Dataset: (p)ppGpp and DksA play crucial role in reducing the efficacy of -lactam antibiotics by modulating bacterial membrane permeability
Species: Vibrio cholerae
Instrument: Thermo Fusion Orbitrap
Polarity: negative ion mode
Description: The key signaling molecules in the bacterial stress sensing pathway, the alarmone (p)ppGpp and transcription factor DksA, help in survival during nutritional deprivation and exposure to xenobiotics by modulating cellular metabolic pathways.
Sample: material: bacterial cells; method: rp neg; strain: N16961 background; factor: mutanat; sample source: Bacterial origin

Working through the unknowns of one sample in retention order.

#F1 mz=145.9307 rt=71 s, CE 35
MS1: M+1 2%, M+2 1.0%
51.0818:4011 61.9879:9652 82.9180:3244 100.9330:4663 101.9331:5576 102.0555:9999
Likely inorganic or metal-containing ion. This scan alone may not settle the call.

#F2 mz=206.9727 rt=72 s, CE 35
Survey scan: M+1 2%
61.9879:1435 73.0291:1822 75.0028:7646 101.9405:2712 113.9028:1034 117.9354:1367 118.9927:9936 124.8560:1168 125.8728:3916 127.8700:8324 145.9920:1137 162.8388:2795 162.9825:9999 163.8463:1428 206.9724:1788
Likely inorganic or metal-containing ion.

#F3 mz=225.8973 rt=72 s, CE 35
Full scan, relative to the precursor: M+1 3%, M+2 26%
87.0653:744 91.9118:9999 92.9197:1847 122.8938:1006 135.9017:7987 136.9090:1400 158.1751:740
Likely inorganic or metal-containing ion.

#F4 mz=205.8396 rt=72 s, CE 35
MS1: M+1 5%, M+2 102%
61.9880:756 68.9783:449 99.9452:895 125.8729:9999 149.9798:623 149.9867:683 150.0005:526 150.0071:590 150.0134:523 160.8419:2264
Likely inorganic or metal-containing ion. This scan alone may not settle the call.

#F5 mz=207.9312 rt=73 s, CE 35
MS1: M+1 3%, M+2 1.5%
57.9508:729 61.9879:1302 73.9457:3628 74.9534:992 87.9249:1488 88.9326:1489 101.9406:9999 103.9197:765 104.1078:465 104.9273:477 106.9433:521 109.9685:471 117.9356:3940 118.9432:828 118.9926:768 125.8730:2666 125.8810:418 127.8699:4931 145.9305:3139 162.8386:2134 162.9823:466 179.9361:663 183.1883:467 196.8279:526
Likely inorganic or metal-containing ion.

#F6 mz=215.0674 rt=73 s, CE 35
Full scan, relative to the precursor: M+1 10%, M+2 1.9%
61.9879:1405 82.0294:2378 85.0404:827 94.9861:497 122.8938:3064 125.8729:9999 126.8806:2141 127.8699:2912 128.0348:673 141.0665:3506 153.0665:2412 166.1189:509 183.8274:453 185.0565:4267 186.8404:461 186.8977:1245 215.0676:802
The ion is C8H11N2O5-. Some main peaks are unassigned, so the spectrum may be mixed.

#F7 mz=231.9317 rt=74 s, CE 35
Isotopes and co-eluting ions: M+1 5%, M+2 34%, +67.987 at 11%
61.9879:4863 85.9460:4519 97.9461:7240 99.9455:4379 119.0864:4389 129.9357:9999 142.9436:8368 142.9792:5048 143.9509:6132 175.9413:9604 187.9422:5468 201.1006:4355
Likely inorganic or metal-containing ion.

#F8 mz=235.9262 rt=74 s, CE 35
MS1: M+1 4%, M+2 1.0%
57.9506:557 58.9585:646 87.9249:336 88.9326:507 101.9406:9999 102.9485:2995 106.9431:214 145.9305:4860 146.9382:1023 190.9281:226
Likely inorganic or metal-containing ion.

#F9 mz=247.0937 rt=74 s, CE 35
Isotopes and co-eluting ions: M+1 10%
55.9370:2780 71.9284:2397 74.0244:4599(C2H4NO2-) 82.0294:3432(C4H4NO-) 120.0185:2474 134.9874:4240 135.1093:3176 141.0666:8324(C6H9N2O2-) 185.0562:9999(C7H9N2O4- loss of C2H6O2)
Tentatively Glu-Thr, CC(O)C(NC(=O)C(N)CCC(=O)O)C(=O)O or a related isomer (C9H16N2O6, [M-H]-). Likely class: Carboxylic acids and derivatives.
Ranked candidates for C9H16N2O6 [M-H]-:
Glu-Thr, CC(O)C(NC(=O)C(N)CCC(=O)O)C(=O)O 57%
gamma-glutamylthreonine, CC(O)C(NC(=O)CCC(N)C(=O)O)C(=O)O 7%
not listed 36%

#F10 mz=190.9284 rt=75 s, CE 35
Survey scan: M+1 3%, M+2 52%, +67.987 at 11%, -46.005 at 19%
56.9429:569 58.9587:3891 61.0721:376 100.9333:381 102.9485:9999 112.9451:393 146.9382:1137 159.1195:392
Likely inorganic or metal-containing ion.

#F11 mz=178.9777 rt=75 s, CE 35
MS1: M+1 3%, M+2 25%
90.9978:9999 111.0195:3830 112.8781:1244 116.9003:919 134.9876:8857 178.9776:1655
Losses from the precursor: CO2 to 134.9876. No confident formula. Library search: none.

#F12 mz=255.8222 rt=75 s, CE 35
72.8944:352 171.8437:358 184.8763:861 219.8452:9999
Likely inorganic or metal-containing ion.

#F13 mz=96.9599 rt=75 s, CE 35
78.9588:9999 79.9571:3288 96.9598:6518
Likely inorganic or metal-containing ion. The spectrum may be mixed.

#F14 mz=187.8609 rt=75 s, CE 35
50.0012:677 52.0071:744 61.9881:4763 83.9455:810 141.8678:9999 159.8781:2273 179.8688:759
Likely inorganic or metal-containing ion. This scan alone may not settle the call.

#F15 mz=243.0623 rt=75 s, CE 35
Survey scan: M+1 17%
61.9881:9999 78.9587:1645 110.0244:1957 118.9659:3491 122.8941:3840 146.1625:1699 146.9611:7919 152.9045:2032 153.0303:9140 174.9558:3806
The ion is C9H11N2O6-. Some main peaks are unassigned, so the spectrum may be mixed.

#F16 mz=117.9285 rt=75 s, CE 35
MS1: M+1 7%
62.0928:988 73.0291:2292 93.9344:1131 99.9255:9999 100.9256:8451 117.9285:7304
Likely inorganic or metal-containing ion.
